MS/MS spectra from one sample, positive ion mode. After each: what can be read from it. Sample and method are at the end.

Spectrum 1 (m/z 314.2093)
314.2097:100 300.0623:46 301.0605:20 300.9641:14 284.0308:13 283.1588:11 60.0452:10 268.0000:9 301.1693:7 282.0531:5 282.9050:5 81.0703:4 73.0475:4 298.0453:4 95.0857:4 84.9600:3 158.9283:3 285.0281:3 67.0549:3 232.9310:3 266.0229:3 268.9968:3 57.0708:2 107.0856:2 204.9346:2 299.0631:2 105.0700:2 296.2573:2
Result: Small ions: 95.0857 C7H11+, 81.0703 C6H9+, 67.0549 C5H7+, 60.0452 C2H6NO+. The spectrum may be mixed. Eluted at 425 s. Collision energy 40.

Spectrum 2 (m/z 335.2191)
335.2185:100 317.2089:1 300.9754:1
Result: Best ion formula, uncertain: C18H32NaO4+. This scan alone may not settle the call. Eluted at 427 s. Collision energy 40.
Peak formulas, by exact mass: 335.2185 = C18H32NaO4+ precursor; 317.2089 = C18H30NaO3+

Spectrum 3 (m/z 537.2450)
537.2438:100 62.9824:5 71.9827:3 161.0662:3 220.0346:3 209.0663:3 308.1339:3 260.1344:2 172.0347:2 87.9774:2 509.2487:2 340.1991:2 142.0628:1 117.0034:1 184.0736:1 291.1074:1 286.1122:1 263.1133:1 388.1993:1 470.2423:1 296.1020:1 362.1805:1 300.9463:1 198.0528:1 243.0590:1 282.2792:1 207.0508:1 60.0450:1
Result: Small ions: 60.0450 C2H6NO+. Eluted at 426 s. Collision energy 40.

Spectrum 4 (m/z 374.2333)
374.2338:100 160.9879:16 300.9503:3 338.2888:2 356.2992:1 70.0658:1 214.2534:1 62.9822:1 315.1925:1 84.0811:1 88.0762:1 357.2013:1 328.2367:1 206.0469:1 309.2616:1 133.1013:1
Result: [M+Na]+ of C17H37NO4S; probably dodecyl-(2-hydroxy-3-sulfopropyl)-dimethylazanium, CCCCCCCCCCCC[N+](C)(C)CC(O)CS(=O)(=O)[O-] or a near isomer. Eluted at 426 s. Collision energy 40.
Structure candidates for C17H37NO4S [M+Na]+, most likely first: dodecyl-(2-hydroxy-3-sulfopropyl)-dimethylazanium, CCCCCCCCCCCC[N+](C)(C)CC(O)CS(=O)(=O)[O-]: 72%; not listed: 28%
Peak formulas, by exact mass: 374.2338 = C17H37NNaO4S+ precursor; 214.2534 = C14H32N+; 160.9879 = C3H6NaO4S+; 84.0811 = C5H10N+; 70.0658 = C4H8N+

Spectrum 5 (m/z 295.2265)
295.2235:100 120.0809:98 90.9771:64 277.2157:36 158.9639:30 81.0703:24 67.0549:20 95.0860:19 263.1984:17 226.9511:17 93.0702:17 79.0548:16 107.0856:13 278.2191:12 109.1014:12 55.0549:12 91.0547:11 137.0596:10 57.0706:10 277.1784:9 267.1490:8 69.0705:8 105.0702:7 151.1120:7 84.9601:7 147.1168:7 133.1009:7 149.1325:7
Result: Losses from the precursor: H2O to 277.2157. Small ions: 151.1120 C10H15O+, 149.1325 C11H17+, 147.1168 C11H15+, 109.1014 C8H13+, 107.0856 C8H11+, 105.0702 C8H9+, 95.0860 C7H11+, 93.0702 C7H9+, 91.0547 C7H7+, 81.0703 C6H9+, 79.0548 C6H7+, 69.0705 C5H9+, 67.0549 C5H7+, 57.0706 C4H9+, 55.0549 C4H7+. The spectrum may be mixed. Eluted at 426 s. Collision energy 40.

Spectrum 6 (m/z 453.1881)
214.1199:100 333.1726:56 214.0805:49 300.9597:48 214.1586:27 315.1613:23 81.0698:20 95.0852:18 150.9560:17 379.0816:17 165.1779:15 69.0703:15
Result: Small ions: 95.0852 C7H11+, 81.0698 C6H9+, 69.0703 C5H9+. The spectrum may be mixed. Eluted at 425 s. Collision energy 40.

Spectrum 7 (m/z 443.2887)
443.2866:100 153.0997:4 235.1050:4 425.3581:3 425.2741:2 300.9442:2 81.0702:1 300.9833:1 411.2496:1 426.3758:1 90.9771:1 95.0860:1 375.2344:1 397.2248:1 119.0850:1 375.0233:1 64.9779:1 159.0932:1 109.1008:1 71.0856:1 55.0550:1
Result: Small ions: 95.0860 C7H11+, 81.0702 C6H9+, 71.0856 C5H11+, 55.0550 C4H7+. Eluted at 426 s. Collision energy 40.

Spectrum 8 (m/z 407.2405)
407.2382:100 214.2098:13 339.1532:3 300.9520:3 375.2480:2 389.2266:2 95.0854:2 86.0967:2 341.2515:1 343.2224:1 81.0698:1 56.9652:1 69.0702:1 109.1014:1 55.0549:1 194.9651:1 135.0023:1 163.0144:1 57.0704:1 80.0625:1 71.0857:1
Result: Small ions: 109.1014 C8H13+, 95.0854 C7H11+, 86.0967 C5H12N+, 81.0698 C6H9+, 71.0857 C5H11+, 69.0702 C5H9+, 57.0704 C4H9+, 55.0549 C4H7+. Eluted at 426 s. Collision energy 40.

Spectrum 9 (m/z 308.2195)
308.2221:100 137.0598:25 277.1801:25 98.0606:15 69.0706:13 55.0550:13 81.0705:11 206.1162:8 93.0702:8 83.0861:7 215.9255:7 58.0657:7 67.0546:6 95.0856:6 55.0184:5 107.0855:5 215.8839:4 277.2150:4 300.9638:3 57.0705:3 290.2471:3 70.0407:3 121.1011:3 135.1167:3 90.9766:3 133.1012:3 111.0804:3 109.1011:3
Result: Small ions: 109.1011 C8H13+, 107.0855 C8H11+, 98.0606 C5H8NO+, 95.0856 C7H11+, 93.0702 C7H9+, 83.0861 C6H11+, 81.0705 C6H9+, 69.0706 C5H9+, 67.0546 C5H7+, 58.0657 C3H8N+, 57.0705 C4H9+, 55.0550 C4H7+, 55.0184 C3H3O+. Eluted at 426 s. Collision energy 40.

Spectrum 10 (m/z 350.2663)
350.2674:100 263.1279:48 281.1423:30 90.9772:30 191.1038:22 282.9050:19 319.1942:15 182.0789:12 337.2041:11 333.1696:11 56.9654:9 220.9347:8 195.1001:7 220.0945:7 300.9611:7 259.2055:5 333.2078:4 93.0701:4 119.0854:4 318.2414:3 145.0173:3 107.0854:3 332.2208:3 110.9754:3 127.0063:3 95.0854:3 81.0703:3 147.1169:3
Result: Small ions: 147.1169 C11H15+, 119.0854 C9H11+, 107.0854 C8H11+, 95.0854 C7H11+, 93.0701 C7H9+, 81.0703 C6H9+. The spectrum may be mixed. Eluted at 425 s. Collision energy 40.

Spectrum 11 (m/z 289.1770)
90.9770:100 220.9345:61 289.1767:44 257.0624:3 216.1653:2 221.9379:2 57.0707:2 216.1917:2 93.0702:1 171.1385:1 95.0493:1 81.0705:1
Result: Best ion formula, uncertain: C16H26NaO3+. Another ion of the same compound would help confirm this. Much of the strong signal is not assigned to this ion. The spectrum may be mixed. Eluted at 426 s. Collision energy 40.

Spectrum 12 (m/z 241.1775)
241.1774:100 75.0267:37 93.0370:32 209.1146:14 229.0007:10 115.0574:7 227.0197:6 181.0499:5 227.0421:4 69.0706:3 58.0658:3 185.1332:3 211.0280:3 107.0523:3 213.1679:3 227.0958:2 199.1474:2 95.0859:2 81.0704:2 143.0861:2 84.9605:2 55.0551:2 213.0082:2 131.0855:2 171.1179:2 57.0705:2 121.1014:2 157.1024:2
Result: Best ion formula, uncertain: C12H26NaO3+. The call may need more than this one scan. The spectrum may be mixed. Eluted at 427 s. Collision energy 40.

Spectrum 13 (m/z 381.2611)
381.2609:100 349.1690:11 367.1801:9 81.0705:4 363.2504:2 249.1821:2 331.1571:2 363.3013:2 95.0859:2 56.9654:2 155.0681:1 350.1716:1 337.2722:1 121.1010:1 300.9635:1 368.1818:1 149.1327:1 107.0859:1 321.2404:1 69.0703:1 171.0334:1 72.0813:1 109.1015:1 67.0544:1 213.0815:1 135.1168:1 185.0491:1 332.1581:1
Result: Ion formula C20H38NaO5+; adduct and structure open. This scan alone may not settle the call. Eluted at 427 s. Collision energy 40.

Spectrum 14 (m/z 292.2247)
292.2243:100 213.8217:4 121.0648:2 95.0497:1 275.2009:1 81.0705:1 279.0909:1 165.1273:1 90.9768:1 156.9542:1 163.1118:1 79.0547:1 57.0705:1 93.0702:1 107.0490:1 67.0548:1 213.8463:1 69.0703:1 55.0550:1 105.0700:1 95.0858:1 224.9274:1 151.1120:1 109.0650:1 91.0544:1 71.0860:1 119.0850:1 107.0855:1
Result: Ion formula C16H31NNaO2+; adduct and structure open. Another ion of the same compound would help confirm this. Eluted at 425 s. Collision energy 40.
Peak formulas, by exact mass: 292.2243 = C16H31NNaO2+ precursor; 165.1273 = C11H17O+; 151.1120 = C10H15O+; 121.0648 = C8H9O+; 119.0850 = C9H11+; 109.0650 = C7H9O+; 107.0855 = C8H11+; 107.0490 = C7H7O+; 105.0700 = C8H9+; 95.0858 = C7H11+; 95.0497 = C6H7O+; 93.0702 = C7H9+; 91.0544 = C7H7+; 81.0705 = C6H9+; 79.0547 = C6H7+; 71.0860 = C5H11+; 69.0703 = C5H9+; 67.0548 = C5H7+; 57.0705 = C4H9+; 55.0550 = C4H7+

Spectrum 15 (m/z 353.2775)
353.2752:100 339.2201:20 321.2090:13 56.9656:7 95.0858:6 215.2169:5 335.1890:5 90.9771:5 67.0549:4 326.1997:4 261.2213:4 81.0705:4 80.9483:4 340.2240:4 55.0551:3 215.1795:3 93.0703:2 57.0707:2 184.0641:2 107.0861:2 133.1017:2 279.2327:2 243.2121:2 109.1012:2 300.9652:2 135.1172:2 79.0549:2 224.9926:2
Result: Small ions: 135.1172 C10H15+, 133.1017 C10H13+, 109.1012 C8H13+, 107.0861 C8H11+, 95.0858 C7H11+, 93.0703 C7H9+, 81.0705 C6H9+, 79.0549 C6H7+, 67.0549 C5H7+. The spectrum may be mixed. Eluted at 425 s. Collision energy 40.

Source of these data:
Organism or sample type: Triticum aestivum
Instrument: Thermo Q Exactive HF-X Orbitrap
Extract: 80% methanol
Method: positive polarity, C18
Strain: Zhoumai 22
Material: grain
This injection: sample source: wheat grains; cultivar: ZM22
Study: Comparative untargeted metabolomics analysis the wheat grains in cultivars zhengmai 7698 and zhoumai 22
